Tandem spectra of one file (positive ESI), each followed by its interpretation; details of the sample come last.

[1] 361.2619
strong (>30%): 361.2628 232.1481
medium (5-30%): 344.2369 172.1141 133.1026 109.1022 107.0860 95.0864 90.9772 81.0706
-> Small ions: 109.1022 C8H13+, 107.0860 C8H11+, 95.0864 C7H11+, 81.0706 C6H9+. No formula scored well. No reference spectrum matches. Retention time: 220 s.

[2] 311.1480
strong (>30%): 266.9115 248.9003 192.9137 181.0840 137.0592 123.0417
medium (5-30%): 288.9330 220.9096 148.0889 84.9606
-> Ion formula probably C14H24NaO6+. The call may need more than this one scan. Some main peaks are unassigned, so the spectrum may be mixed. Retention time: 199 s.

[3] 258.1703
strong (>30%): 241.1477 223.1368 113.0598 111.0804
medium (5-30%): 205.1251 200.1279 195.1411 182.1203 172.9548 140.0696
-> Ion formula probably C13H24NO4+. The call may need more than this one scan. Estimated probability 0.67. Retention time: 191 s.
Peak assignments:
111.0804: C7H11O+
113.0598: C6H9O2+
140.0696: C7H10NO2+
200.1279: C10H18NO3+ (loss of C3H6O)

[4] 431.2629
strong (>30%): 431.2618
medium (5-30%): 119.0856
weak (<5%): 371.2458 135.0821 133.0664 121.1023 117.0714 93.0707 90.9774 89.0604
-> Ion C20H40NaO8+, likely [M+Na]+ of C20H40O8; structure open. This ion alone may not settle the call. Estimated probability 0.74. Retention time: 237 s.
Peak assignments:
89.0604: C4H9O2+
93.0707: C7H9+
119.0856: C9H11+
121.1023: C9H13+
431.2618: C20H40NaO8+ (precursor)

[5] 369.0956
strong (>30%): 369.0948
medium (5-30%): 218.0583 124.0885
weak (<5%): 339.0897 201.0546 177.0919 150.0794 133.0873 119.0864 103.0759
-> Ion C18H18NaO7+, likely [M+Na]+ of C18H18O7; structure open. This ion alone may not settle the call. Estimated probability 0.87. Retention time: 180 s.
Peak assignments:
103.0759: C5H11O2+
119.0864: C9H11+
177.0919: C11H13O2+
201.0546: C12H9O3+
218.0583: C12H10O4+•
369.0948: C18H18NaO7+ (precursor)

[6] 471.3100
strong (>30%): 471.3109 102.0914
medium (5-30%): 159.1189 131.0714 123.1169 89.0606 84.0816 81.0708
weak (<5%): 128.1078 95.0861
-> Ion formula probably C24H43N2O7+. A better scan would help confirm this. Estimated probability 0.69. Retention time: 230 s.
Peak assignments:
81.0708: C6H9+
84.0816: C5H10N+
95.0861: C7H11+
102.0914: C5H12NO+
123.1169: C9H15+
128.1078: C7H14NO+
131.0714: C6H11O3+
471.3109: C24H43N2O7+ (precursor)

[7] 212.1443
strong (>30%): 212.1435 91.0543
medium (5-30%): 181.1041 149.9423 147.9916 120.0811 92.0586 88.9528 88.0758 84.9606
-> [M+H]+ of C15H17N, probably dibemethine, CN(Cc1ccccc1)Cc1ccccc1. Class: Benzene and substituted derivatives. Estimated probability 0.73. Retention time: 148 s.
Structure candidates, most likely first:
dibemethine, CN(Cc1ccccc1)Cc1ccccc1 as [M+H]+ 0.73
benzyl-dimethyl-phenylazanium, C[N+](C)(Cc1ccccc1)c1ccccc1 as [M]+ 0.05
something else 0.22
Peak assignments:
91.0543: C7H7+ benzyl/tropylium
120.0811: C8H10N+ (loss of C7H8)
212.1435: C15H18N+ (precursor)

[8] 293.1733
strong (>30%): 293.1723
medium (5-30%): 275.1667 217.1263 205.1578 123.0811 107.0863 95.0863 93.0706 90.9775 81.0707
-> Small ions: 123.0811 C8H11O+, 107.0863 C8H11+, 95.0863 C7H11+, 93.0706 C7H9+, 81.0707 C6H9+. No formula scored well. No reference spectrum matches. Retention time: 229 s.

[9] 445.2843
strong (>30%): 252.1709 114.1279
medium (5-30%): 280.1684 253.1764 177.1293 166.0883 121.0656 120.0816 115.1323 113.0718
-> Small ions: 121.0656 C8H9O+, 120.0816 C8H10N+, 114.1279 C7H16N+, 113.0718 C5H9N2O+. No formula scored well. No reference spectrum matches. Retention time: 217 s.

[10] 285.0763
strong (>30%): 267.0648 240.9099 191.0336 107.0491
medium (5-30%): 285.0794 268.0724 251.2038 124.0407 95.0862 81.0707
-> Ion C16H13O5+, likely [M+H]+ of C16H12O5; structure open. Estimated probability 0.73. Retention time: 242 s.
Peak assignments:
107.0491: C7H7O+
191.0336: C10H7O4+ (loss of C6H6O)
267.0648: C16H11O4+ (loss of H2O)
268.0724: C16H12O4+•

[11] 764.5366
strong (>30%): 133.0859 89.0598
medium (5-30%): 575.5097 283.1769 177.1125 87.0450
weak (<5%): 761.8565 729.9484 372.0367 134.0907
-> Ion formula probably C36H78NO15+. Estimated probability 0.65. Retention time: 242 s.
Structure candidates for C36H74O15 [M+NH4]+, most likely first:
CCCCCCCCOCCOCCOCCOCCOCCOCCOCCOCCOCCOCCOCCOCCOCCOCCO 0.43
something else 0.57
Peak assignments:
87.0450: C4H7O2+
89.0598: C4H9O2+
133.0859: C6H13O3+
177.1125: C8H17O4+
283.1769: C12H27O7+

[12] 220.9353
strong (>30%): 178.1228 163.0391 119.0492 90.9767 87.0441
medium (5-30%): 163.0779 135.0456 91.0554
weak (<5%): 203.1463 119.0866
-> No formula scored well. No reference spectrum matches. Retention time: 217 s.

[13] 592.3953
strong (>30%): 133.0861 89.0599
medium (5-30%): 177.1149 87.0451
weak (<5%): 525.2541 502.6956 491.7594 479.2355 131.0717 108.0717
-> Ion C26H58NO13+, likely [M+NH4]+ of C26H54O13; structure open. Estimated probability 0.75. Retention time: 162 s.
Structure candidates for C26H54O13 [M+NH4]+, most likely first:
CCOCCOCCOCCOCCOCCOCCOCCOCCOCCOCCOCCOCCO 0.43
OCCOCCOCCOCCOCCOCCCCOCCOCCOCCOCCOCCOCCO 0.05
something else 0.52
Peak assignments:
87.0451: C4H7O2+
89.0599: C4H9O2+
133.0861: C6H13O3+
177.1149: C11H15NO+•

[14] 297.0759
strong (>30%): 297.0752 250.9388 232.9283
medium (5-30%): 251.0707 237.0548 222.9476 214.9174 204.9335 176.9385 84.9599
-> Likely inorganic or metal-containing ion. Estimated probability 0.80. Retention time: 190 s.

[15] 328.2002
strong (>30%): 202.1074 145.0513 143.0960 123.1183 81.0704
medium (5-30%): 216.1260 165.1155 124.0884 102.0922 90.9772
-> Small ions: 102.0922 C5H12NO+, 81.0704 C6H9+. No formula scored well. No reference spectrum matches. Retention time: 174 s.

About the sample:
Source: Zea mays with Bacillus subtilis
Instrument: Q-Exactive
Preparation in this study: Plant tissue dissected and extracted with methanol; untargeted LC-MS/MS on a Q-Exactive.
Sample metadata: extract: methanol; material: corn plant tissue; treatment: Bacillus subtilis inoculation
Title: Corn-Bacillus Interaction V
Tags: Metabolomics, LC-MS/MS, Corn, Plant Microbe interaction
